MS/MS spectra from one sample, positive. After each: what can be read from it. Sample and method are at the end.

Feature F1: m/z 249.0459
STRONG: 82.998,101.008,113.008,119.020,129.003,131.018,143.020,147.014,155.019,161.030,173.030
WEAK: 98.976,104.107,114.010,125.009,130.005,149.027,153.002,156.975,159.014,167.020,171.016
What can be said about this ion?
Ranked ion formulas (unconfirmed): C6H9N4O7+ (score 0.11, explains 84%). tR 0.2 min.

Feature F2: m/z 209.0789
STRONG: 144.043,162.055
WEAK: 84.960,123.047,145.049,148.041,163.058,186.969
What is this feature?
Unknown. tR 0.9 min.

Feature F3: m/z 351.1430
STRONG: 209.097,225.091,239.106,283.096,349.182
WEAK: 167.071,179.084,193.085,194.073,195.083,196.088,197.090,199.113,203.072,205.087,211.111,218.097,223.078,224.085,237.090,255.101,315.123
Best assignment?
Mass differences fit 2 H2O to 315.123, C6H10O4 to 205.087. tR 3.3 min.

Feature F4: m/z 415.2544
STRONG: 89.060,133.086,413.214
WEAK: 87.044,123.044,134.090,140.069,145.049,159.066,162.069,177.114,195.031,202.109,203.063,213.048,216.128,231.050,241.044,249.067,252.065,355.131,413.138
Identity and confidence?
[M+H]+ of C18H38O10, probably Nonaethylene glycol, OCCOCCOCCOCCOCCOCCOCCOCCOCCO. Class: Organooxygen compounds. Confidence 0.75. tR 3.6 min.
Candidates for C18H38O10 [M+H]+, with the chance of each: 75% Nonaethylene glycol, OCCOCCOCCOCCOCCOCCOCCOCCOCCO | 25% something else

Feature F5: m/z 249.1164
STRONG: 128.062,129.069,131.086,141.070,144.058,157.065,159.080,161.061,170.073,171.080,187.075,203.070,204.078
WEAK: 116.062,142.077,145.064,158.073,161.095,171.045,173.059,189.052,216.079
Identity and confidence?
Small ions: 141.070 C11H9+, 131.086 C10H11+. tR 3.7 min.

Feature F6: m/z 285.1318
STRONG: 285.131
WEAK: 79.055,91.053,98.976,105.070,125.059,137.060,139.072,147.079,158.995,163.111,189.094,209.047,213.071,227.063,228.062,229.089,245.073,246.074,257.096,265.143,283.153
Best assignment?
The ion is C12H22NaO6+. This ion alone may not settle the call. tR 4.0 min.

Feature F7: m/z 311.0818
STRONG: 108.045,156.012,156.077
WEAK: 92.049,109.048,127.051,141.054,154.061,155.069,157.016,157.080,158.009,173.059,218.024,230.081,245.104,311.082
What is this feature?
Peaks explained: 156.077 C6H10N3O2+, 156.012 C6H6NO2S+, 108.045 C6H6NO+, 92.049 C6H6N+. [M+H]+ of C12H14N4O4S, probably Sulfadimethoxine, COc1cc(NS(=O)(=O)c2ccc(N)cc2)nc(OC)n1. Class: Benzene and substituted derivatives. Confidence 0.79. tR 4.5 min.
Candidates for C12H14N4O4S [M+H]+, with the chance of each: 79% Sulfadimethoxine, COc1cc(NS(=O)(=O)c2ccc(N)cc2)nc(OC)n1 | 9% sulphamoprine, COc1cc(OC)nc(NS(=O)(=O)c2ccc(N)cc2)n1 | 5% Sulfadoxine, COc1ncnc(NS(=O)(=O)c2ccc(N)cc2)c1OC | 7% something else

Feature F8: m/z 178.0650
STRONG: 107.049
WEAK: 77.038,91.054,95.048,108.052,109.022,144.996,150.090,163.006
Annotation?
Unassigned. tR 4.5 min.

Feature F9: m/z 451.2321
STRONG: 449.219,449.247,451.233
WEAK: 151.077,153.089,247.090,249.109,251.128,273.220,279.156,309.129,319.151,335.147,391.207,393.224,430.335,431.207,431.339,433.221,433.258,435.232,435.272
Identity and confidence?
Mass differences fit H2O to 433.221. tR 4.6 min.

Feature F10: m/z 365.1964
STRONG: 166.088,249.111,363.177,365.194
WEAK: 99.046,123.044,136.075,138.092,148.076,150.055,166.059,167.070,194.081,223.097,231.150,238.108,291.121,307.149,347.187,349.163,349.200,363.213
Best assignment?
Ion formula probably C18H30NaO6+. A better scan would help confirm this. tR 4.7 min.

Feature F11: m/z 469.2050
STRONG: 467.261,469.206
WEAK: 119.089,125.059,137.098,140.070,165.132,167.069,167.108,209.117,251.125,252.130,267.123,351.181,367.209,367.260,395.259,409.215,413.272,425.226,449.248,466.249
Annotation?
No annotation. tR 4.9 min.

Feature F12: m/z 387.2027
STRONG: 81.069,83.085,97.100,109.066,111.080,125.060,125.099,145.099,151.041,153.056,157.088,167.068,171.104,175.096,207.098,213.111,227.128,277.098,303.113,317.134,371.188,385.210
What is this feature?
Ion formula probably C19H31O8+. A better scan would help confirm this. tR 5.0 min.

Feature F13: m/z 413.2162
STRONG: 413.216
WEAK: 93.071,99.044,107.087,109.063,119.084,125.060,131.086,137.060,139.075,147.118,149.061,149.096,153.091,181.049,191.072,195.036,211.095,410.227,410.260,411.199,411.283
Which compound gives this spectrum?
Small ions: 131.086 C10H11+, 107.087 C8H11+, 93.071 C7H9+. tR 5.0 min.

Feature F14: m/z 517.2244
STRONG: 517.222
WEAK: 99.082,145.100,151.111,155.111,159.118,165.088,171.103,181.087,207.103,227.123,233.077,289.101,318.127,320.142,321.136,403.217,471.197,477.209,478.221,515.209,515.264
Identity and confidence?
Small ions: 159.118 C12H15+, 99.082 C6H11O+. tR 5.4 min.

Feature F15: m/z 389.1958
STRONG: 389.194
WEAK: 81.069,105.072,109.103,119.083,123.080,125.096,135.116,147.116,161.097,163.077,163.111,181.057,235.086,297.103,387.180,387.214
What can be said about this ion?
Ion formula probably C22H29O6+. The call may need more than this one scan. tR 5.6 min.

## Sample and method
Source: Homo sapiens
Acquired on: maXis
Preparation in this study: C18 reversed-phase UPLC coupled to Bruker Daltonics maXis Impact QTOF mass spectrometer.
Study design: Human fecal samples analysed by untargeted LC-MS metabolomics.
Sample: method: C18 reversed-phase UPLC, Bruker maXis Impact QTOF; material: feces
Data set: ONR - Human- QTOF
